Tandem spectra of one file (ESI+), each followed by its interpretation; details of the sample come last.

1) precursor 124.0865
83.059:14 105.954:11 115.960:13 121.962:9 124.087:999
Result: Tentative composition C6H10N3+. Eluted at 9.9 min.

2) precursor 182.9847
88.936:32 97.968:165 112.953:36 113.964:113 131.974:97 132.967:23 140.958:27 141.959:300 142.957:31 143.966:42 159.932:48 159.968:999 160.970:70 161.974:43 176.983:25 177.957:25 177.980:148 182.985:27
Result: Likely inorganic or metal-containing ion. Estimated probability 0.80. Eluted at 10.0 min.

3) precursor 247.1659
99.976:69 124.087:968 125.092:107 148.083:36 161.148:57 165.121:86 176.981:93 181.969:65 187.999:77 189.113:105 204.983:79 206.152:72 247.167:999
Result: Tentative composition C12H19N6+. A better scan would help confirm this. Estimated probability 0.86. Eluted at 10.0 min.
Annotated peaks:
m/z 124.087 C6H10N3+
m/z 189.113 C10H13N4+
m/z 247.167 precursor

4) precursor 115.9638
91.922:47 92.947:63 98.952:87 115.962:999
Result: Likely inorganic or metal-containing ion. Estimated probability 0.80. Eluted at 10.0 min.

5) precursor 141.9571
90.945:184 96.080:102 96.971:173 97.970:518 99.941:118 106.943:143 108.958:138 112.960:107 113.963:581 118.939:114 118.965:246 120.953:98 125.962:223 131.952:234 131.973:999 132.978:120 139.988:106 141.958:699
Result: Likely inorganic or metal-containing ion. A better scan would help confirm this. Estimated probability 0.78. Eluted at 10.0 min.

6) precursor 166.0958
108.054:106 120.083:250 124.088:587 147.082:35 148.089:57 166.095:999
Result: Tentative composition C8H12N3O+. A better scan would help confirm this. Eluted at 9.9 min.

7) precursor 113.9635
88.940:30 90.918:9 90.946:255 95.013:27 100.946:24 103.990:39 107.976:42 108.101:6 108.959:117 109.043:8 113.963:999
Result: Probably not a sample metabolite as such: iron adduct ion, FeC2H4NO+. Estimated probability 0.97. Eluted at 10.0 min.

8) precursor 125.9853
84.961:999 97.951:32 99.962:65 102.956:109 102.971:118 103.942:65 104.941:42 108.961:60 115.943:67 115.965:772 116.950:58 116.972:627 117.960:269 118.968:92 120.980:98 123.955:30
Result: Likely inorganic or metal-containing ion. Estimated probability 0.80. Eluted at 10.0 min.

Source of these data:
Organism: Staphylococcus epidermidis
Instrument: maXis
Preparation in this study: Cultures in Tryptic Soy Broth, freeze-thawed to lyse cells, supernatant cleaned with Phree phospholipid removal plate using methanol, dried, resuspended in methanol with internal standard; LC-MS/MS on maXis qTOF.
Extract: methanol
Medium: Tryptic Soy Broth
Setting: healthy human skin isolate
Material: bacterial culture supernatant extract
Study: Staphylococcus healthy skin isolates
